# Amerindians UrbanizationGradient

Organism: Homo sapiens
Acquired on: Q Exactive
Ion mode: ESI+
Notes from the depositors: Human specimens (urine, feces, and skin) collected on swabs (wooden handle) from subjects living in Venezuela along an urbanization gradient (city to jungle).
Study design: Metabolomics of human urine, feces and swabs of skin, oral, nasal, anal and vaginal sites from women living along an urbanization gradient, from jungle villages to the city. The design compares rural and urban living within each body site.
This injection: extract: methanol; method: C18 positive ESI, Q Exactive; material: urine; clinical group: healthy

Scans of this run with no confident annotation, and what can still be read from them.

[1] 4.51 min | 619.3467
619.348: 6.2% "C33H48N4NaO6+ precursor"; 327.168: 21.2%; 316.171: 5.7%; 315.168: 100.0%; 203.088: 2.9%; 202.084: 79.1% "C10H13NNaO2+"; 184.074: 2.4%; 148.074: 19.2% "C7H11NNaO+"
ID: Likely Stercobilinogen, CCC1C(=O)NC(Cc2[nH]c(Cc3[nH]c(CC4NC(=O)C(C)C4CC)c(C)c3CCC(=O)O)c(CCC(=O)O)c2C)C1C (C33H48N4O6, [M+Na]+). Estimated probability 0.77.
Chance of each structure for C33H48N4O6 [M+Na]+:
  Stercobilinogen, CCC1C(=O)NC(Cc2[nH]c(Cc3[nH]c(CC4NC(=O)C(C)C4CC)c(C)c3CCC(=O)O)c(CCC(=O)O)c2C)C1C, p=0.77
  not listed, p=0.23

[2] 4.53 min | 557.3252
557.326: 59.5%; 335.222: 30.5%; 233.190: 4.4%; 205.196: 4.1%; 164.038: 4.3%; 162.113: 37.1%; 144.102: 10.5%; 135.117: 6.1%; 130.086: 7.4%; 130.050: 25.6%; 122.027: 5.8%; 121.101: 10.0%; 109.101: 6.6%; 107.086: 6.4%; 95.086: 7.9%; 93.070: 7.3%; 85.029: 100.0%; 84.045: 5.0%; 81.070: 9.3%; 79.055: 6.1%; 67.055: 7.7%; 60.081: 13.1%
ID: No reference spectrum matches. Formula candidates: C28H49N2O7S+, score 0.13. Small ions: 162.113 C7H16NO3+, 144.102 C7H14NO2+, 135.117 C10H15+, 130.086 C6H12NO2+, 130.050 C5H8NO3+, 121.101 C9H13+, 109.101 C8H13+, 107.086 C8H11+, 95.086 C7H11+, 93.070 C7H9+, 85.029 C4H5O2+, 81.070 C6H9+, 79.055 C6H7+, 67.055 C5H7+, 60.081 C3H10N+.

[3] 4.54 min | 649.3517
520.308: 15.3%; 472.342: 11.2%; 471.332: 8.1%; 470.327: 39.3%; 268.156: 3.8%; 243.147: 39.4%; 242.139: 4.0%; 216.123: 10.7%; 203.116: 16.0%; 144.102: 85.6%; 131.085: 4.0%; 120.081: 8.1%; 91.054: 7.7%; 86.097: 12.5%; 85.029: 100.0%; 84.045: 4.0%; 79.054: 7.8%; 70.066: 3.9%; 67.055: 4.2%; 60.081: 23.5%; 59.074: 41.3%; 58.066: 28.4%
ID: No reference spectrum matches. Formula candidates: C34H53N2O8S+, score 0.17. Mass differences fit C5H7NO3 to 520.308. Small ions: 144.102 C7H14NO2+, 120.081 C8H10N+, 91.054 C7H7+, 86.097 C5H12N+, 85.029 C4H5O2+, 79.054 C6H7+, 60.081 C3H10N+, 58.066 C3H8N+.

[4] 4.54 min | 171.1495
171.149: 100.0% "C9H19N2O+ precursor"; 168.018: 20.7%; 150.008: 39.7%; 130.050: 26.7%; 126.091: 16.9% "C7H12NO+ (loss of C2H7N)"; 125.060: 13.1%; 106.963: 13.1%; 105.034: 92.6%; 100.076: 15.3% "C5H10NO+ (loss of C4H9N)"; 97.101: 18.2% "C7H13+ (loss of C2H6N2O)"; 97.065: 30.4% "C6H9O+ (loss of C3H10N2)"; 95.049: 16.7%; 95.013: 23.6%; 89.071: 61.9% "C3H9N2O+ (loss of C6H10)"; 88.953: 50.2%; 84.045: 22.2% "C4H6NO+ (loss of C5H13N)"; 83.086: 29.2% "C6H11+ (loss of C3H8N2O)"; 79.055: 13.4% "C6H7+ (loss of C3H12N2O)"; 72.045: 51.4% "C3H6NO+ (loss of C6H13N)"; 69.070: 23.4% "C5H9+ (loss of C4H10N2O)"; 56.965: 13.2%; 55.055: 31.6% "C4H7+ (loss of C5H12N2O)"
ID: Ion C9H19N2O+, likely [M+H]+ of C9H18N2O; structure open. This scan alone may not settle the call. Estimated probability 0.82.

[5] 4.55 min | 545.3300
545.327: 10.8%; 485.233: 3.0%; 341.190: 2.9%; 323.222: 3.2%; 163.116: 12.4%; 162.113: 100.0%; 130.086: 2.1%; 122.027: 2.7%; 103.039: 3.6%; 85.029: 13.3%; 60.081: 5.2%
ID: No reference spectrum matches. Formula: undetermined. Small ions: 162.113 C7H16NO3+, 85.029 C4H5O2+, 60.081 C3H10N+.

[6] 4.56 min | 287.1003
287.100: 100.0% "C13H16N2NaO4+ precursor"; 270.073: 17.3% "C13H13NNaO4+ (loss of NH3)"; 269.191: 3.5%; 227.126: 3.1%; 169.058: 3.8% "C5H10N2NaO3+ (loss of C8H6O)"; 161.096: 3.0% "C11H13O+ (loss of C2H3N2NaO3)"; 152.032: 8.3% "C5H7NNaO3+ (loss of C8H9NO)"; 151.048: 7.3% "C5H8N2NaO2+ (loss of C8H8O2)"; 130.065: 3.9% "C9H8N+ (loss of C4H8NNaO4)"; 123.053: 14.1% "C4H8N2NaO+ (loss of C9H8O3)"; 113.059: 5.5% "C6H9O2+ (loss of C7H7N2NaO2)"; 109.102: 3.7% "C8H13+ (loss of C5H3N2NaO4)"; 97.101: 3.8% "C7H13+ (loss of C6H3N2NaO4)"; 97.065: 2.6% "C6H9O+ (loss of C7H7N2NaO3)"; 95.086: 3.7% "C7H11+ (loss of C6H5N2NaO4)"; 86.032: 2.9%; 85.029: 36.5% "C4H5O2+"; 83.086: 4.0% "C6H11+"; 81.070: 7.5% "C6H9+"; 69.070: 4.0% "C5H9+"; 57.070: 3.0% "C4H9+"; 55.055: 2.8% "C4H7+"
ID: Likely Phenylacetylglutamine, NC(=O)CCC(NC(=O)Cc1ccccc1)C(=O)O (C13H16N2O4, [M+Na]+). Likely class: Carboxylic acids and derivatives. Estimated probability 0.82.
Chance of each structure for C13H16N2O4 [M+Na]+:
  Phenylacetylglutamine, NC(=O)CCC(NC(=O)Cc1ccccc1)C(=O)O, p=0.82
  not listed, p=0.18

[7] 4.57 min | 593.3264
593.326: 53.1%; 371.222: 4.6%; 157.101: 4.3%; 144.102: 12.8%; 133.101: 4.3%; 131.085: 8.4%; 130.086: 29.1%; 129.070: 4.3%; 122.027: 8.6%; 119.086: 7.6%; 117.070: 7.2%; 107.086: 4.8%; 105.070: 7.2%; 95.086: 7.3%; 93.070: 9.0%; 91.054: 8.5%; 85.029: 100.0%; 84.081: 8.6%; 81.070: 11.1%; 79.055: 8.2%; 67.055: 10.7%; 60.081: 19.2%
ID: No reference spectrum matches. Formula candidates: C31H49N2O7S+, score 0.30. Small ions: 144.102 C7H14NO2+, 131.085 C10H11+, 130.086 C6H12NO2+, 119.086 C9H11+, 117.070 C9H9+, 105.070 C8H9+, 95.086 C7H11+, 93.070 C7H9+, 91.054 C7H7+, 85.029 C4H5O2+, 84.081 C5H10N+, 81.070 C6H9+, 79.055 C6H7+, 67.055 C5H7+, 60.081 C3H10N+.

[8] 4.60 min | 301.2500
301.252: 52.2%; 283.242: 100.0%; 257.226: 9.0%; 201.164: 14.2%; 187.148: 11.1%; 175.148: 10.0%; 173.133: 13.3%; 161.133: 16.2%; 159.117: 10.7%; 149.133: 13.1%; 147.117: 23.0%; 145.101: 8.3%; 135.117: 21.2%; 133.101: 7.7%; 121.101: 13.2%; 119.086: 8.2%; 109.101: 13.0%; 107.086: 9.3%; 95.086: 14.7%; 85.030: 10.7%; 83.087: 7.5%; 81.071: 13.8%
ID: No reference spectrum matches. Formula: undetermined. Small ions: 149.133 C11H17+, 135.117 C10H15+, 121.101 C9H13+, 109.101 C8H13+, 107.086 C8H11+, 95.086 C7H11+.

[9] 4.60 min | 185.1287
185.129: 20.0% "C9H17N2O2+ precursor"; 162.008: 3.9%; 143.997: 3.0%; 143.118: 12.9% "C7H15N2O+ (loss of C2H2O)"; 127.095: 2.3%; 126.091: 100.0% "C7H12NO+ (loss of C2H5NO)"; 125.107: 23.6% "C7H13N2+ (loss of C2H4O2)"; 109.065: 7.6% "C7H9O+ (loss of C2H8N2O)"; 102.970: 4.0%; 100.076: 6.6% "C5H10NO+ (loss of C4H7NO)"; 98.060: 5.9% "C5H8NO+ (loss of C4H9NO)"; 84.960: 16.1%; 83.086: 11.8% "C6H11+ (loss of C3H6N2O2)"; 81.070: 2.2%
ID: Ion C9H17N2O2+, likely [M+H]+ of C9H16N2O2; structure open. Estimated probability 0.86.
Chance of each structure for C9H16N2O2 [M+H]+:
  N-[3-(2-oxopyrrolidin-1-yl)propyl]acetamide, CC(=O)NCCCN1CCCC1=O, p=0.51
  not listed, p=0.49

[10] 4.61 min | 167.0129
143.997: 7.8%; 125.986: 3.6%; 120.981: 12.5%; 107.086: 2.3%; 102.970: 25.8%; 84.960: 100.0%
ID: Likely inorganic or metal-containing ion. Estimated probability 0.80.

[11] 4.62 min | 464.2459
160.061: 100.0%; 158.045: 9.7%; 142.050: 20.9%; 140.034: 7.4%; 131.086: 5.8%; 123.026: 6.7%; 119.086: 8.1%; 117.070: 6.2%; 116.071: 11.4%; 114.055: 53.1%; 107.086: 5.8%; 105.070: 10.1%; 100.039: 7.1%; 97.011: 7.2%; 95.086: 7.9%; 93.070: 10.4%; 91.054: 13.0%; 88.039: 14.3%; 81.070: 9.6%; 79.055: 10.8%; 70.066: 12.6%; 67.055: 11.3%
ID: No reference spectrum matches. Formula candidates: C25H38NO5S+, score 0.75. If right, neutral C25H37NO5S, [M+H]+. Under C25H38NO5S+: peaks explained: 160.061 C6H10NO4+, 158.045 C6H8NO4+, 142.050 C6H8NO3+, 140.034 C6H6NO3+, 131.086 C10H11+, 123.026 C7H7S+, 119.086 C9H11+, 117.070 C9H9+, 116.071 C5H10NO2+, 114.055 C5H8NO2+, 107.086 C8H11+, 105.070 C8H9+, 100.039 C4H6NO2+, 97.011 C5H5S+, 95.086 C7H11+, 93.070 C7H9+, 91.054 C7H7+, 88.039 C3H6NO2+, 81.070 C6H9+, 79.055 C6H7+, 70.066 C4H8N+, 67.055 C5H7+.

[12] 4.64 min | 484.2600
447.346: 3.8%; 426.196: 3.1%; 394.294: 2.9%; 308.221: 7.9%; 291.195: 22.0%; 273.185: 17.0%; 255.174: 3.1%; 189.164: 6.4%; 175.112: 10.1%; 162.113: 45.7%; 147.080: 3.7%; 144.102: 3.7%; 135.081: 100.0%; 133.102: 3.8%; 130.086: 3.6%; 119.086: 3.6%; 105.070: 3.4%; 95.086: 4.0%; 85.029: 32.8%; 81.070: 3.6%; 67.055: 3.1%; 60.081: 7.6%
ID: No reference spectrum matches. Formula candidates: C30H34N3O3+, score 0.24; C28H39NO4P+, score 0.08. Small ions: 162.113 C7H16NO3+, 135.081 C9H11O+, 85.029 C4H5O2+, 60.081 C3H10N+.

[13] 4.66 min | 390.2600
390.265: 32.2% "C21H37NNaO4+ precursor"; 331.191: 3.4%; 183.066: 4.2% "C9H11O4+"; 167.034: 3.5%; 149.024: 32.0% "C8H5O3+"; 145.101: 3.6%; 135.117: 3.6%; 131.086: 7.7% "C10H11+"; 119.086: 5.2% "C9H11+"; 117.070: 5.5% "C9H9+"; 107.086: 4.0% "C8H11+"; 105.070: 4.7% "C8H9+"; 95.086: 3.3%; 93.070: 4.4% "C7H9+"; 91.054: 3.9%; 85.029: 100.0% "C4H5O2+"; 81.070: 5.5% "C6H9+"; 79.055: 3.6%; 71.086: 4.9% "C5H11+"; 67.055: 6.3% "C5H7+"; 60.081: 6.6% "C3H10N+"; 57.070: 3.3%
ID: Likely the lipid CAR 14:2 (C21H37NO4, [M+Na]+). Another ion of the same compound would help confirm this. Estimated probability 0.72.

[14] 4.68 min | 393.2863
393.284: 4.1% "C21H37N4O3+ precursor"; 377.263: 11.1%; 376.260: 100.0% "C21H34N3O3+ (loss of NH3)"; 302.186: 5.1%; 293.185: 3.7%; 85.029: 14.0% "C4H5O2+"; 60.081: 3.7%; 57.071: 2.3%
ID: [M+NH4]+ of C21H33N3O3; best candidate, uncertain: CC(C)(C)C(=O)Nc1cc(NC(=O)C(C)(C)C)cc(NC(=O)C(C)(C)C)c1. Likely class: Benzene and substituted derivatives. Estimated probability 0.54.
Chance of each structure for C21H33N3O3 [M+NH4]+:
  CC(C)(C)C(=O)Nc1cc(NC(=O)C(C)(C)C)cc(NC(=O)C(C)(C)C)c1, p=0.54
  not listed, p=0.46

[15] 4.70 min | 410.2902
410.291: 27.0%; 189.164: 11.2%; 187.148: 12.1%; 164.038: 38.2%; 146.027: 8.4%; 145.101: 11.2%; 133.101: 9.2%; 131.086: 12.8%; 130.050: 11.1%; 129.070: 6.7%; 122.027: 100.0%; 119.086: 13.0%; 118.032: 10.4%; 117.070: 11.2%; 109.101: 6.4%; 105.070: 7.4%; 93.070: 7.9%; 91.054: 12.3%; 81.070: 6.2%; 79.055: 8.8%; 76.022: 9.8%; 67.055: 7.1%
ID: Ion formula C23H40NO5+; adduct and structure open. This scan alone may not settle the call. Much of the strong signal is not assigned to this ion.
